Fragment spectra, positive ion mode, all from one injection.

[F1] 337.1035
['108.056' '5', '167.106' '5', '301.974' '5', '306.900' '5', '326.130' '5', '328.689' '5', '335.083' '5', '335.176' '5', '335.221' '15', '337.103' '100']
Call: Tentative composition C18H18NaO5+. This ion alone may not settle the call. tR 6.4 min.

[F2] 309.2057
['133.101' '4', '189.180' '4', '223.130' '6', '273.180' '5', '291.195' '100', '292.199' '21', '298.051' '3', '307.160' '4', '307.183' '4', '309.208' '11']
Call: Likely formula C18H28O4 ([M+H]+, ion C18H29O4+). (p = 0.84). tR 6.5 min.
Peak assignments: 291.195: C18H27O3+ (loss of H2O); 309.208: precursor

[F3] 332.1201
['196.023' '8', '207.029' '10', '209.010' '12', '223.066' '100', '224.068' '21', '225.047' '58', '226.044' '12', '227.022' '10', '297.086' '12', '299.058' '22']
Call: Likely siloxane background ion. (p = 0.95). tR 6.6 min.

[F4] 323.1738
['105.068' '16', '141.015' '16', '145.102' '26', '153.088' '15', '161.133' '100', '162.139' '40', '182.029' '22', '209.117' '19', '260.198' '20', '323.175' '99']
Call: Likely formula C20H22N2O2 ([M+H]+, ion C20H23N2O2+). A better scan would help confirm this. (p = 0.75). tR 6.7 min.
Chance of each structure for C20H22N2O2 [M+H]+: N-[2-(4-tert-butylphenyl)ethyl]-2-cyano-4-hydroxybenzamide, CC(C)(C)c1ccc(CCNC(=O)c2ccc(O)cc2C#N)cc1, p=0.10; other, p=0.90
Peak assignments: 145.102: C11H13+ (loss of C9H10N2O2); 161.133: C12H17+ (loss of C8H6N2O2); 323.175: precursor

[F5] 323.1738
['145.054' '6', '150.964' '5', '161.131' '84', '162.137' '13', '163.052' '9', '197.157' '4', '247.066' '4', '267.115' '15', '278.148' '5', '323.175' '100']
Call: Likely formula C20H22N2O2 ([M+H]+, ion C20H23N2O2+). A better scan would help confirm this. (p = 0.74). tR 6.7 min.
Chance of each structure for C20H22N2O2 [M+H]+: N-[2-(4-tert-butylphenyl)ethyl]-2-cyano-4-hydroxybenzamide, CC(C)(C)c1ccc(CCNC(=O)c2ccc(O)cc2C#N)cc1, p=0.10; other, p=0.90
Peak assignments: 161.131: C12H17+ (loss of C8H6N2O2); 323.175: precursor

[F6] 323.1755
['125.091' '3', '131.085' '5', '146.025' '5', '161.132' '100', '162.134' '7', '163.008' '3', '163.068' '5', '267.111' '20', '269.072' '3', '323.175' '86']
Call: Likely formula C20H22N2O2 ([M+H]+, ion C20H23N2O2+). A better scan would help confirm this. (p = 0.89). tR 6.7 min.
Peak assignments: 131.085: C10H11+ (loss of C10H12N2O2); 161.132: C12H17+ (loss of C8H6N2O2); 323.175: precursor

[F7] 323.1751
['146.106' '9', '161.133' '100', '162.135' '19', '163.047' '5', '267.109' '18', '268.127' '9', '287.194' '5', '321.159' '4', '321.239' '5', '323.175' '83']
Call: Likely formula C20H22N2O2 ([M+H]+, ion C20H23N2O2+). A better scan would help confirm this. (p = 0.89). tR 6.7 min.
Peak assignments: 161.133: C12H17+ (loss of C8H6N2O2); 323.175: precursor

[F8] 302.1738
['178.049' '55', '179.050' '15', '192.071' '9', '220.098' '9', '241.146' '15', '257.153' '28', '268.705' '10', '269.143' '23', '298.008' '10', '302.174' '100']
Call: Tentative composition C18H24NO3+. tR 6.7 min.

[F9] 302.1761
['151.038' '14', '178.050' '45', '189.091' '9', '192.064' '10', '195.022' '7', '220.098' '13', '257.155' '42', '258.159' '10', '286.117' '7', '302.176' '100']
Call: Tentative composition C18H24NO3+. A better scan would help confirm this. tR 6.7 min.

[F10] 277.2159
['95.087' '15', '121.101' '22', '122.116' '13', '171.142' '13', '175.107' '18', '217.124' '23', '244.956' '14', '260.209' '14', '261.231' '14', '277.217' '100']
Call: Tentative composition C18H29O2+. tR 6.8 min.

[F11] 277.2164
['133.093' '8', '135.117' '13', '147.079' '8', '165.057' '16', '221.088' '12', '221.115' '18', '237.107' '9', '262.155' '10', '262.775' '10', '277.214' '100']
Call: Tentative composition C18H29O2+. tR 6.8 min.

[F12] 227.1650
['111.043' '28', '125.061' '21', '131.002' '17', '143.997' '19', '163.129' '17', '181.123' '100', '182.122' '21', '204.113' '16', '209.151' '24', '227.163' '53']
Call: Ion formula C13H23O3+; adduct and structure open. A better scan would help confirm this. tR 6.8 min.

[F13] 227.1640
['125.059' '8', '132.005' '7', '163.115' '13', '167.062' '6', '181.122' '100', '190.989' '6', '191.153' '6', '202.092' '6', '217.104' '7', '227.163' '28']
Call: Likely formula C13H22O3 ([M+H]+, ion C13H23O3+). (p = 0.73). tR 6.8 min.
Chance of each structure for C13H22O3 [M+H]+: ethyl 6-(2-oxocyclopentyl)hexanoate, CCOC(=O)CCCCCC1CCCC1=O, p=0.19; 2-ethoxy-6-hexyl-2H-pyran-5-one, CCCCCCC1OC(OCC)C=CC1=O, p=0.12; ethyl 2,6-dimethyl-9-oxonon-5-enoate, CCOC(=O)C(C)CCC=C(C)CCC=O, p=0.04; other, p=0.65
Peak assignments: 125.059: C7H9O2+ (loss of C6H14O); 181.122: C11H17O2+ (loss of C2H6O); 227.163: precursor

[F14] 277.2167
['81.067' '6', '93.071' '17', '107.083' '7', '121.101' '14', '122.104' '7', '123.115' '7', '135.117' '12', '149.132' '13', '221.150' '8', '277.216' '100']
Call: Ion formula C18H29O2+; adduct and structure open. tR 6.8 min.

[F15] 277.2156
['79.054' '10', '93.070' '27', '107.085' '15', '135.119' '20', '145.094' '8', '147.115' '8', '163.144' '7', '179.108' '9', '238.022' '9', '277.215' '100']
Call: Ion formula C18H29O2+; adduct and structure open. tR 6.9 min.

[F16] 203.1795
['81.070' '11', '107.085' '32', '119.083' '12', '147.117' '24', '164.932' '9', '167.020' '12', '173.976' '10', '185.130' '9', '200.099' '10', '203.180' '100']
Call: Ion formula C15H23+; adduct and structure open. tR 7.1 min.

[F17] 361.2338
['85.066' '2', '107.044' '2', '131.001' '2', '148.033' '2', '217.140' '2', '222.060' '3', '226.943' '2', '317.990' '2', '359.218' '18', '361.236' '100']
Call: Tentative composition C20H34NaO4+. tR 7.2 min.

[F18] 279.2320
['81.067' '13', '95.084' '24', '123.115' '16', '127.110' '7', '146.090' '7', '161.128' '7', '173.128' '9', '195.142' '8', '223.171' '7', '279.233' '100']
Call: Ion formula C18H31O2+; adduct and structure open. tR 7.3 min.

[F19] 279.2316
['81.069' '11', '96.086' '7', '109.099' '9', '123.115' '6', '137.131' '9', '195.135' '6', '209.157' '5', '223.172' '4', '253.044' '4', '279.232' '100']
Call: Ion formula C18H31O2+; adduct and structure open. tR 7.3 min.

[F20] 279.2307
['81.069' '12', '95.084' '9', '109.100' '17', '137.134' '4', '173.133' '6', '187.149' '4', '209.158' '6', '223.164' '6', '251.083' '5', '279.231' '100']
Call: Ion formula C18H31O2+; adduct and structure open. A better scan would help confirm this. tR 7.3 min.

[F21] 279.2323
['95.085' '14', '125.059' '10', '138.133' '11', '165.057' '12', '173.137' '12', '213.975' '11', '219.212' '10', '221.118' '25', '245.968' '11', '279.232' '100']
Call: Tentative composition C18H31O2+. tR 7.3 min.

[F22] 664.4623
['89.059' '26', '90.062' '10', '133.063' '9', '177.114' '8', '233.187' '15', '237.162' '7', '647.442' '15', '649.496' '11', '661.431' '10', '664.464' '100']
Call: Tentative composition C34H66NO11+. tR 7.4 min.

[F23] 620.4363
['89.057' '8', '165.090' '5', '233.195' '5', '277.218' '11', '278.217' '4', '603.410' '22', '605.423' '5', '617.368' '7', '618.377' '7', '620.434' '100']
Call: Ion formula C32H62NO10+; adduct and structure open. A better scan would help confirm this. tR 7.4 min.

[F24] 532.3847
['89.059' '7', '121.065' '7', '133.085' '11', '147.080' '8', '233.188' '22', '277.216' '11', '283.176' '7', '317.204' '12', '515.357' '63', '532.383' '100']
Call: Tentatively CC(C)(C)CC(C)(C)c1ccc(OCCOCCOCCOCCOCCOCCOCCO)cc1 (C28H50O8, [M+NH4]+). Class: Benzene and substituted derivatives. A better scan would help confirm this. (p = 0.61). tR 7.5 min.
Chance of each structure for C28H50O8 [M+NH4]+: CC(C)(C)CC(C)(C)c1ccc(OCCOCCOCCOCCOCCOCCOCCO)cc1, p=0.61; CCCCCCCCc1ccc(OCCOCCOCCOCCOCCOCCOCCO)cc1, p=0.03; other, p=0.36
Peak assignments: 121.065: C8H9O+; 147.080: C10H11O+; 277.216: C18H29O2+; 283.176: C12H27O7+; 515.357: C28H51O8+ (loss of NH3); 532.383: precursor

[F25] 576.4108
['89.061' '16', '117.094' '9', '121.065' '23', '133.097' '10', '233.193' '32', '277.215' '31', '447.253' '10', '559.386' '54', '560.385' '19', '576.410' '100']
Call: Ion formula C30H58NO9+; adduct and structure open. A better scan would help confirm this. tR 7.5 min.

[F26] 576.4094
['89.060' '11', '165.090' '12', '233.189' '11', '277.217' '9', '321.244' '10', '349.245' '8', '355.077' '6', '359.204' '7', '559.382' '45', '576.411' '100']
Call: Tentative composition C30H58NO9+. A better scan would help confirm this. (p = 0.81). tR 7.5 min.
Chance of each structure for C30H54O9 [M+NH4]+: CCCCCCCCc1ccc(OCCOCCOCCOCCOCCOCCOCCOCCO)cc1, p=0.11; other, p=0.89
Peak assignments: 89.060: C4H9O2+; 165.090: C10H13O2+; 233.189: C16H25O+; 277.217: C18H29O2+; 359.204: C18H31O7+; 559.382: C30H55O9+ (loss of NH3); 576.411: precursor

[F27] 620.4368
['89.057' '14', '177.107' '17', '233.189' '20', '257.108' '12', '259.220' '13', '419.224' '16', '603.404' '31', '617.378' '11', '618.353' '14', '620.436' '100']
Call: Tentative composition C32H62NO10+. tR 7.5 min.

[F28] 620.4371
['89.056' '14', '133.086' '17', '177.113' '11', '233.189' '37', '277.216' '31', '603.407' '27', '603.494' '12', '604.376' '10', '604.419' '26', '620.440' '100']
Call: Tentative composition C32H62NO10+. tR 7.5 min.

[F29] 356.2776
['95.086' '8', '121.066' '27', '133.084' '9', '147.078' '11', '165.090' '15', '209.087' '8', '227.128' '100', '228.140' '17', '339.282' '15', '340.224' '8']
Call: Tentative composition C20H38NO4+. (p = 0.84). tR 7.5 min.
Peak assignments: 95.086: C7H11+; 165.090: C10H13O2+ (loss of C10H25NO2); 227.128: C12H19O4+ (loss of C8H19N)

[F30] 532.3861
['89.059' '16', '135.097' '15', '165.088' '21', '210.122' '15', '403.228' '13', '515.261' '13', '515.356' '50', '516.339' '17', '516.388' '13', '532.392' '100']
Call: Small ions: 89.059 C4H9O2+. Commonly read as 89.059 (polyethylene glycol unit), though other structures fit. tR 7.5 min.

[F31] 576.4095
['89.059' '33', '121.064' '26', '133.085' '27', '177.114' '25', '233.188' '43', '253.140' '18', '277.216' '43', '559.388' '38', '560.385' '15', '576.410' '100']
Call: Tentative composition C30H58NO9+. (p = 0.74). tR 7.5 min.
Peak assignments: 89.059: C4H9O2+; 121.064: C8H9O+; 133.085: C6H13O3+; 177.114: C11H15NO+•; 233.188: C16H25O+; 277.216: C18H29O2+; 576.410: precursor

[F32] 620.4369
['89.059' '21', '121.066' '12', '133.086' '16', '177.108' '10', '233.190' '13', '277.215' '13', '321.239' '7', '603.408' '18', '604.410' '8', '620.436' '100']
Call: Likely formula C32H58O10 ([M+NH4]+, ion C32H62NO10+). tR 7.5 min.

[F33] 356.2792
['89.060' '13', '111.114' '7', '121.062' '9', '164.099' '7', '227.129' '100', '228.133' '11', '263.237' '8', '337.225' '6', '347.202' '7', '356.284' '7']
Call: Tentatively CC(C)(C)CC(C)(C)c1ccc(OCCOCCOCCO)cc1 or a related isomer (C20H34O4, [M+NH4]+). (p = 0.52). tR 7.5 min.
Chance of each structure for C20H34O4 [M+NH4]+: CC(C)(C)CC(C)(C)c1ccc(OCCOCCOCCO)cc1, p=0.36; CCCCCC(C)(C)c1ccc(OCCOCCOCCO)cc1, p=0.03; other, p=0.61
Peak assignments: 227.129: C12H19O4+ (loss of C8H19N); 263.237: C18H31O+ (loss of C2H7NO3)

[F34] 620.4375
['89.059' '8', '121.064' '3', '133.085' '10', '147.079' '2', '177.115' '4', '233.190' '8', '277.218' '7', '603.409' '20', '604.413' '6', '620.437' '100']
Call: Tentatively Igepal CA, CC(C)(C)CC(C)(C)c1ccc(OCCOCCOCCOCCOCCOCCOCCOCCOCCO)cc1 (C32H58O10, [M+NH4]+). Class: Benzene and substituted derivatives. (p = 0.60). tR 7.5 min.
Chance of each structure for C32H58O10 [M+NH4]+: Igepal CA, CC(C)(C)CC(C)(C)c1ccc(OCCOCCOCCOCCOCCOCCOCCOCCOCCO)cc1, p=0.60; CCCCCCCCc1ccc(OCCOCCOCCOCCOCCOCCOCCOCCOCCO)cc1, p=0.13; other, p=0.27
Peak assignments: 89.059: C4H9O2+; 121.064: C8H9O+; 133.085: C6H13O3+; 147.079: C10H11O+; 177.115: C11H15NO+•; 233.190: C16H25O+; 603.409: C32H59O10+ (loss of NH3); 620.437: precursor

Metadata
Organism or sample type: Citrus sinensis
MS platform: maXis 4G
Material: leaf
Extract: ethanol (100%)
Project: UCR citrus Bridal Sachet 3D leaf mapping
